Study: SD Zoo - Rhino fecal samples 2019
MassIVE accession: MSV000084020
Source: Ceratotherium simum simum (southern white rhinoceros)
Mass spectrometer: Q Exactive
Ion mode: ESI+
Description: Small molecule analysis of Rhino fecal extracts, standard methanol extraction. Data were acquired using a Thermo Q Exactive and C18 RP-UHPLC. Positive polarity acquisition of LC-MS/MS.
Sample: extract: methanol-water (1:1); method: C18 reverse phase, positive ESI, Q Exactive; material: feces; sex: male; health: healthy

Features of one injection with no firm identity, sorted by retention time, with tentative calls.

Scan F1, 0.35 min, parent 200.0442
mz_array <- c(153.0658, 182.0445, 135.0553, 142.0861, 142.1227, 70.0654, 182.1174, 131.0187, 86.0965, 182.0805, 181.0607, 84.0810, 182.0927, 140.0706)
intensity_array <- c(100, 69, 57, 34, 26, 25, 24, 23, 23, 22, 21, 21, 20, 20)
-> No annotation.

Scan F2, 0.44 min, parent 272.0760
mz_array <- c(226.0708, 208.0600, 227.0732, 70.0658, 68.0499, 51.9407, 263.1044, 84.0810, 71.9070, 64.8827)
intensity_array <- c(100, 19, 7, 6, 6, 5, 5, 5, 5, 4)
ion <- c("C10H12NO5+ (loss of CH2O2)", "C10H10NO4+ (loss of CH2O2 + H2O)", NA, "C4H8N+", "C4H6N+", NA, NA, "C5H10N+", NA, NA)
-> C11H14NO7+; most likely C11H13NO7 as [M+H]+. No structure assigned. Likely class: Carboxylic acids and derivatives. Confidence 0.85.
Possible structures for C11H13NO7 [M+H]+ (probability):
  O=C(O)C1CCCN1c1c(O)c(O)c(O)c(O)c1O 4%
  O=C(O)C=C(CC(=O)N1CCCC1C(=O)O)C(=O)O (in silico) 3%
  O=C(O)CCC(Nc1cc(O)c(O)c(O)c1)C(=O)O (in silico) 3%
  none of these 90%

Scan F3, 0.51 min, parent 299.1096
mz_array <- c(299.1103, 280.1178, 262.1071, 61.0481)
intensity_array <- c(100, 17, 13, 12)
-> Ion formula C12H20NaO7+; adduct and structure open. This ion alone may not settle the call.

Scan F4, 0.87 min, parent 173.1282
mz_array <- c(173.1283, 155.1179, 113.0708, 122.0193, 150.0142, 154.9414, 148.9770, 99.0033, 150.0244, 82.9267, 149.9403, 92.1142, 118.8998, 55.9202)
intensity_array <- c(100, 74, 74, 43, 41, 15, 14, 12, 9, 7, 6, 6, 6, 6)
ion <- c("C8H17N2O2+ precursor", "C8H15N2O+ (loss of H2O)", "C5H9N2O+ (loss of C3H8O)", NA, NA, NA, NA, NA, NA, NA, NA, NA, NA, NA)
-> Best ion formula, uncertain: C8H17N2O2+. This ion alone may not settle the call. Confidence 0.89.

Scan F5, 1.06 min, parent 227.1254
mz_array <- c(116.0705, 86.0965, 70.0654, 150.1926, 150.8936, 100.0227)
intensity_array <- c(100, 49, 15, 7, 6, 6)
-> Fragments with one fitting formula: 86.0965 C5H12N+, 70.0654 C4H8N+. Commonly read as 86.0965 (leucine or isoleucine immonium), 70.0654 (proline immonium), though other structures fit.

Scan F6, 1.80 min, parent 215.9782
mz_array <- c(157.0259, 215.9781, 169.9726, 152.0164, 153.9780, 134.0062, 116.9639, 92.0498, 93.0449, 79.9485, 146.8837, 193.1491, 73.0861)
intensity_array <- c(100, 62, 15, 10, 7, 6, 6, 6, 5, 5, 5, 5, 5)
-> Best ion formula, uncertain: C7H6NO3S2+.

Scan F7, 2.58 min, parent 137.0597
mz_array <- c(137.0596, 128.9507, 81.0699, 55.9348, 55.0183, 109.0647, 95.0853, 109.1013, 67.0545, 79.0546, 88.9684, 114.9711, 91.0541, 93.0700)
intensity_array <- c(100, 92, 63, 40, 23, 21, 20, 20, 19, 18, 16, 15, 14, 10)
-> Ion formula C8H9O2+; adduct and structure open.

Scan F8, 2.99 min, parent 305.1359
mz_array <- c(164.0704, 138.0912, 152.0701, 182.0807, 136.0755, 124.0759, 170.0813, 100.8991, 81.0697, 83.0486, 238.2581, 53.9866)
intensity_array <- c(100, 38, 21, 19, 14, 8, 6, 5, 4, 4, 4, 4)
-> Fragments with one fitting formula: 170.0813 C8H12NO3+, 152.0701 C8H10NO2+, 138.0912 C8H12NO+, 136.0755 C8H10NO+, 124.0759 C7H10NO+.

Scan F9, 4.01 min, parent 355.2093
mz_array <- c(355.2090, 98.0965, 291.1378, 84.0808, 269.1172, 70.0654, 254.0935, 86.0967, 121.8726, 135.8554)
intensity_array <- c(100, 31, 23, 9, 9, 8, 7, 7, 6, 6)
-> Ion formula C22H28NO3+; adduct and structure open. The selected precursor is its M+1 isotope peak. Confidence 0.94.

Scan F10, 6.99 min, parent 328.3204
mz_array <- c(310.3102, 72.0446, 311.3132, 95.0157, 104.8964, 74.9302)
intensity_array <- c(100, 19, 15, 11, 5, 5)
ion <- c("C20H40NO+ (loss of H2O)", "C3H6NO+", NA, NA, NA, NA)
-> C20H42NO2+; most likely C20H41NO2 as [M+H]+. No structure assigned. Confidence 0.70.

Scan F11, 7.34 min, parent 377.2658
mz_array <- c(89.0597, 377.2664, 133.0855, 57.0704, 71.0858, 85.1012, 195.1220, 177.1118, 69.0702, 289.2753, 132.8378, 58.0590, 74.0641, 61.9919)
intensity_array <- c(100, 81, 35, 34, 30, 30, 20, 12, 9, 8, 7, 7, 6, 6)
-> Fragments with one fitting formula: 133.0855 C6H13O3+, 89.0597 C4H9O2+, 85.1012 C6H13+, 71.0858 C5H11+, 69.0702 C5H9+. Commonly read as 133.0855 (polyethylene glycol unit), 89.0597 (polyethylene glycol unit), though other structures fit.

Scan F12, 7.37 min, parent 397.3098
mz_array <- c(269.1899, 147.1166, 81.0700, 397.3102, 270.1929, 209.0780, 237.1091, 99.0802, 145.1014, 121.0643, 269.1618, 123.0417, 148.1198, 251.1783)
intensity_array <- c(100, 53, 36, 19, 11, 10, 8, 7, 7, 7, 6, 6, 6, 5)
ion <- c("C19H25O+", "C11H15+", "C6H9+", "C27H41O2+ precursor", NA, NA, NA, "C6H11O+", "C11H13+", "C8H9O+", NA, NA, NA, "C19H23+")
-> C27H41O2+; most likely C27H40O2 as [M+H]+. No structure assigned. Likely class: Steroids and steroid derivatives. Confidence 0.73.
Possible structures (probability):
  CC1=C(CCC(C)C)OC2CC3C4CCC5CC(=O)C=CC5(C)C4CCC3(C)C12 as [M+H]+ 8%
  CC(C)CCC1(O)OC2CC3C4CCC5CC(=O)C=CC5(C)C4CCC3(C)C2C1C as [M+H-H2O]+ 8%
  none of these 84%

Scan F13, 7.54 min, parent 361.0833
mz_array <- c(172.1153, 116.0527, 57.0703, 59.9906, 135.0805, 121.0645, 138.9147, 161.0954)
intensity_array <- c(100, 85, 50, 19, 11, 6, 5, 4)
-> Fragments with one fitting formula: 135.0805 C9H11O+, 121.0645 C8H9O+.

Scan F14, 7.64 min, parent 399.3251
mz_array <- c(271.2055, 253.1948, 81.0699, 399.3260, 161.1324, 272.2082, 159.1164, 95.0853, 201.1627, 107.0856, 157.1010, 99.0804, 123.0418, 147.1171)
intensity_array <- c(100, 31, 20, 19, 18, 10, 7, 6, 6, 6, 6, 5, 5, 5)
ion <- c("C19H27O+", "C19H25+", "C6H9+", "C27H43O2+ precursor", "C12H17+", NA, "C12H15+", "C7H11+", "C15H21+", "C8H11+", "C12H13+", "C6H11O+", NA, "C11H15+")
-> C27H43O2+; most likely C27H42O2 as [M+H]+. No structure assigned. Likely class: Steroids and steroid derivatives. Confidence 0.87.
Possible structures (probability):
  CC1=C(CCC(C)C)OC2CC3C4CC=C5CC(O)CCC5(C)C4CCC3(C)C12 as [M+H]+ 32%
  furost-5-en-3beta,22-diol, CC(C)CCC1(O)OC2CC3C4CC=C5CC(O)CCC5(C)C4CCC3(C)C2C1C as [M+H-H2O]+ 5%
  none of these 63%
